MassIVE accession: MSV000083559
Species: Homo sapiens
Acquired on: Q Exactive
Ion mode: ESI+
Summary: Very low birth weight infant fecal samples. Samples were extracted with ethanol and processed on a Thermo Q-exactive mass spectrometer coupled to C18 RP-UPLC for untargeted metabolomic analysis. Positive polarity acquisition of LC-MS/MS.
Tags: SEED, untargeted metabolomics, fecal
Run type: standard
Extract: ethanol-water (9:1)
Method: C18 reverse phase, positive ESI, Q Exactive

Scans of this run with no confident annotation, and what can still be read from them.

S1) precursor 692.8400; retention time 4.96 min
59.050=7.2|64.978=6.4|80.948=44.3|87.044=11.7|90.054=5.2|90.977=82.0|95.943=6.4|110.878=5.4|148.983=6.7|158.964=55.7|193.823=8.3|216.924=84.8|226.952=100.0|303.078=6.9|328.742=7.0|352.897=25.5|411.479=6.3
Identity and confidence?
Likely inorganic or metal-containing ion.

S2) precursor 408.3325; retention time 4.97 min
55.055=3.3|57.070=34.3 <C4H9+>|69.070=6.7 <C5H9+>|70.031=4.4|71.086=28.9 <C5H11+>|73.029=75.8 <C3H5O2+>|81.070=7.5 <C6H9+>|85.102=19.3 <C6H13+>|88.875=3.7|89.060=100.0|90.977=6.0|107.071=3.9|121.102=4.2 <C9H13+>|133.086=41.6|135.003=16.8|151.097=4.1 <C6H15O4+>|172.116=5.3|177.113=7.5|195.123=44.1 <C8H19O5+>|205.108=5.6 <C9H17O5+>|316.141=4.3|361.273=8.4|363.251=6.5|363.311=36.1 <C20H43O5+ (loss of CH3NO)>
Annotation?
[M+NH4]+ of C21H42O6; a weak lead is 2-[2-[2-(2-dodecoxyethoxy)ethoxy]ethoxy]ethyl formate, CCCCCCCCCCCCOCCOCCOCCOCCOC=O or something close to it.
Possible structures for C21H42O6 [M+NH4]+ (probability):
- 69% 2-[2-[2-(2-dodecoxyethoxy)ethoxy]ethoxy]ethyl formate, CCCCCCCCCCCCOCCOCCOCCOCCOC=O
- 31% none of these

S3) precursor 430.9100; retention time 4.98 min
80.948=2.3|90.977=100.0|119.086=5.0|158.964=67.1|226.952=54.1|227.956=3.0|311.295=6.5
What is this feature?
Likely inorganic or metal-containing ion.

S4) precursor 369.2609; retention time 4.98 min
55.055=1.4 <C4H7+>|57.071=3.6 <C4H9+>|59.050=2.1 <C3H7O+>|67.055=1.1 <C5H7+>|69.034=1.4 <C4H5O+>|69.070=1.8 <C5H9+>|71.049=1.8 <C4H7O+>|71.086=1.2 <C5H11+>|75.050=0.9|80.948=3.8|81.070=2.0 <C6H9+>|83.049=7.6 <C5H7O+>|83.086=1.3 <C6H11+>|85.065=1.5 <C5H9O+>|87.044=3.2 <C4H7O2+>|90.977=3.3|95.086=5.5 <C7H11+>|96.922=1.5|97.101=1.5 <C7H13+>|101.060=1.0 <C5H9O2+>|107.967=4.6|109.101=4.6 <C8H13+>|111.117=1.3 <C8H15+>|120.907=0.8|124.087=2.1|127.075=2.1 <C7H11O2+>|137.132=1.7|141.091=1.2 <C8H13O2+>|147.104=0.9|276.753=1.0|305.286=1.2|317.287=1.2|324.326=1.2|327.229=4.6|335.295=8.7|369.262=100.0 <C19H38NaO5+ (precursor)>
Identity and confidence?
C19H38NaO5+; most likely C19H38O5 as [M+Na]+. No structure assigned. Another ion of the same compound would help confirm this.

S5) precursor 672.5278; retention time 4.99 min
57.070=20.4 <C4H9+>|71.086=29.5 <C5H11+>|73.029=11.0 <C3H5O2+>|73.065=5.6 <C4H9O+>|80.948=7.9|85.101=25.1 <C6H13+>|87.044=9.1 <C4H7O2+>|89.060=100.0 <C4H9O2+>|90.977=21.2|104.990=4.2|117.091=7.0 <C6H13O2+>|128.954=7.5|133.086=53.5 <C6H13O3+>|177.113=18.5 <C8H17O4+>|267.090=5.3|338.031=5.4|343.224=5.5 <C22H31O3+>|468.349=5.3 <C23H50NO8+>|629.672=6.7
What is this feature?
[M+NH4]+ of C34H70O11; a weak lead is CCCCCCCCCCCCCCOCCOCCOCCOCCOCCOCCOCCOCCOCCOCCO or something close to it.
Possible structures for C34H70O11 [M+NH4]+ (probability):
- 58% CCCCCCCCCCCCCCOCCOCCOCCOCCOCCOCCOCCOCCOCCOCCO
- 42% none of these

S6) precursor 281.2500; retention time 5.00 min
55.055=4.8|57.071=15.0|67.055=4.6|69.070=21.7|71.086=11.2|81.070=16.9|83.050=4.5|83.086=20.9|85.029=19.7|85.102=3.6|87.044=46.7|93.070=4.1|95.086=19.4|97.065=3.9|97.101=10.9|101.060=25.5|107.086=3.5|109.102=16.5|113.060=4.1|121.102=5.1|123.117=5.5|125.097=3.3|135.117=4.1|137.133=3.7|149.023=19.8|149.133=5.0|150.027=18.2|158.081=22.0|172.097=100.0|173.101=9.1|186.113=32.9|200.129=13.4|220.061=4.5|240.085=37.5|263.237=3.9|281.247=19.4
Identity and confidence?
Low-mass fragments fit 121.102 C9H13+, 97.101 C7H13+, 87.044 C4H7O2+, 83.086 C6H11+, 71.086 C5H11+, 69.070 C5H9+, 57.071 C4H9+. Formula: undetermined. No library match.

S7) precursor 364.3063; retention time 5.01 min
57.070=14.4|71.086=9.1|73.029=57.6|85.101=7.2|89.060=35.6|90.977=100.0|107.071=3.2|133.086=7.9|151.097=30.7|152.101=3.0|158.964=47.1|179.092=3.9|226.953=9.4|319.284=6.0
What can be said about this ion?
The ion is C19H42NO5+. Some main peaks are unassigned, so the spectrum may be mixed.

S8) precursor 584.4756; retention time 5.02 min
57.070=20.3 <C4H9+>|69.070=2.7|71.086=24.2 <C5H11+>|73.029=4.2 <C3H5O2+>|73.065=8.3 <C4H9O+>|83.086=3.0|85.101=11.2 <C6H13+>|87.044=3.9|89.060=100.0 <C4H9O2+>|90.063=2.6|90.977=13.6|97.101=3.0|107.967=4.5|111.118=2.6|117.091=4.1 <C6H13O2+>|128.842=2.0|133.086=48.8 <C6H13O3+>|158.965=10.2|177.112=17.9 <C8H17O4+>|226.952=12.6|285.280=3.3|447.349=2.8
What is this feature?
[M+NH4]+ of C30H62O9; a weak lead is CCCCCCCCCCCCCCOCCOCCOCCOCCOCCOCCOCCOCCO or something close to it.
Possible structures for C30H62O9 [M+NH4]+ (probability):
- 59% CCCCCCCCCCCCCCOCCOCCOCCOCCOCCOCCOCCOCCO
- 41% none of these

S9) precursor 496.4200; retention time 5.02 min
57.070=20.6 <C4H9+>|69.070=2.1|71.086=21.7 <C5H11+>|73.029=2.1|73.065=5.3 <C4H9O+>|80.948=2.2|83.086=2.3|85.102=18.2 <C6H13+>|87.045=4.6 <C4H7O2+>|89.060=100.0|90.977=2.4|97.101=2.8|133.086=48.1|177.112=13.1|195.123=4.8 <C8H19O5+>|239.149=2.9|283.176=15.6 <C12H27O7+>|479.396=5.8 <C26H55O7+ (loss of NH3)>
Best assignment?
[M+NH4]+ of C26H54O7; a weak lead is 3,6,9,12,15,18-Hexaoxadotriacontan-1-ol, CCCCCCCCCCCCCCOCCOCCOCCOCCOCCOCCO or something close to it.
Possible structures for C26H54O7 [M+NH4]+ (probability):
- 59% 3,6,9,12,15,18-Hexaoxadotriacontan-1-ol, CCCCCCCCCCCCCCOCCOCCOCCOCCOCCOCCO
- 41% none of these

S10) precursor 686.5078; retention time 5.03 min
57.070=34.6 <C4H9+>|59.050=6.6 <C3H7O+>|64.978=10.2|71.086=27.8 <C5H11+>|73.029=100.0 <C3H5O2+>|85.101=14.3 <C6H13+>|89.060=71.8 <C4H9O2+>|90.977=16.5|91.058=8.4|133.086=31.9 <C6H13O3+>|158.964=7.5|200.953=7.2 <C2HO11+>|226.953=7.1|235.012=8.2|359.024=7.4|663.264=7.4
Best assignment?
C34H72NO12+; most likely C34H68O12 as [M+NH4]+. No structure assigned. Likely class: Carboxylic acids and derivatives. A better scan would help confirm this.
Possible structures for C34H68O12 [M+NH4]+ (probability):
- 14% CCCCCCCCCCCCCOCCOCCOCCOCCOCCOCCOCCOCCOCCOCCC(=O)O
- 10% CCCCCCCCCCCCCOCCOCCOCCOCCOCCOCCOCCOCCOCCOCCOC=O (in silico)
- 76% none of these

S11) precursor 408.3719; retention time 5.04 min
57.070=26.9 <C4H9+>|69.070=2.9|71.086=20.2 <C5H11+>|73.029=2.8|83.086=2.7|85.101=15.1 <C6H13+>|89.060=100.0|90.063=2.7|95.086=2.5|97.102=3.1|107.070=7.1 <C4H11O3+>|116.053=2.4|133.086=44.5|134.089=2.8|135.003=2.7|151.097=5.6 <C6H15O4+>|172.115=3.3|177.112=9.7|195.123=62.5 <C8H19O5+>|196.127=7.0|361.272=2.5|391.343=13.7 <C22H47O5+ (loss of NH3)>|392.348=4.7
What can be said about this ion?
[M+NH4]+ of C22H46O5; a weak lead is 2-[2-[2-(2-tetradecoxyethoxy)ethoxy]ethoxy]ethanol, CCCCCCCCCCCCCCOCCOCCOCCOCCO or something close to it. A better scan would help confirm this.
Possible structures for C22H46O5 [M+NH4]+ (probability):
- 56% 2-[2-[2-(2-tetradecoxyethoxy)ethoxy]ethoxy]ethanol, CCCCCCCCCCCCCCOCCOCCOCCOCCO
- 44% none of these

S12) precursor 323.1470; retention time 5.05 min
55.055=3.1 <C4H7+>|57.034=2.6 <C3H5O+>|57.070=3.7 <C4H9+>|59.050=3.3 <C3H7O+>|64.990=2.2|67.055=3.4 <C5H7+>|69.070=11.0 <C5H9+>|71.050=2.4 <C4H7O+>|71.086=4.0 <C5H11+>|80.948=2.7|81.070=9.9 <C6H9+>|83.086=9.3 <C6H11+>|85.065=3.2 <C5H9O+>|87.044=8.9 <C4H7O2+>|90.977=2.1|90.998=3.0|93.070=2.5 <C7H9+>|95.086=5.2 <C7H11+>|97.101=5.6 <C7H13+>|109.101=10.9 <C8H13+>|115.076=2.8 <C6H11O2+>|121.102=4.2 <C9H13+>|123.117=3.0 <C9H15+>|128.954=5.7|135.116=4.0|137.132=3.2 <C10H17+ (loss of C5H7NaO6)>|140.067=2.4|172.097=2.5|204.782=2.8|233.930=2.6|251.126=4.2|255.056=3.3|265.089=2.5|287.237=3.9|305.246=7.6|323.147=100.0 <C15H24NaO6+ (precursor)>
What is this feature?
Best ion formula, uncertain: C15H24NaO6+. A better scan would help confirm this.

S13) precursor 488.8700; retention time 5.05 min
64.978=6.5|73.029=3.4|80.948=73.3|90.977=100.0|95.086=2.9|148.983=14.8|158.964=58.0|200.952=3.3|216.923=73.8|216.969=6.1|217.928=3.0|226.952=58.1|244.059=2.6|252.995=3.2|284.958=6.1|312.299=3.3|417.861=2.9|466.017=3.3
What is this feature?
Likely inorganic or metal-containing ion.

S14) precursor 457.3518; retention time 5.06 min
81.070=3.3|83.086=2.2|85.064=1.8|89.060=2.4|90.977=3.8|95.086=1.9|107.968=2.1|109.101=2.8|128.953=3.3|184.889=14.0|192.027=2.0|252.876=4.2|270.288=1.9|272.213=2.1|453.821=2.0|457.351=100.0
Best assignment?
The ion is C24H50NaO6+. Another ion of the same compound would help confirm this.

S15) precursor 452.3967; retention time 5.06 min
57.070=22.3 <C4H9+>|71.086=21.1 <C5H11+>|73.029=2.5|85.101=14.3 <C6H13+>|89.060=100.0|90.063=2.8|107.070=2.2|133.086=44.8|134.089=2.4|177.113=7.9|239.149=22.9 <C10H23O6+>|435.371=11.3 <C24H51O6+ (loss of NH3)>|436.374=2.1|447.348=2.7
Identity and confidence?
[M+NH4]+ of C24H50O6; a weak lead is CCCCCCCCCCCCCCOCCOCCOCCOCCOCCO or something close to it. Likely class: Organooxygen compounds.
Possible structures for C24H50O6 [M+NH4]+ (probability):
- 66% CCCCCCCCCCCCCCOCCOCCOCCOCCOCCO
- 34% none of these

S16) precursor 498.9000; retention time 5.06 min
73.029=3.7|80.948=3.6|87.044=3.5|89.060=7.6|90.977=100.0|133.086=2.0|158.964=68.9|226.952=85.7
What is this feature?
Reads as salt cluster ion (C7H3O10F6Na6+).
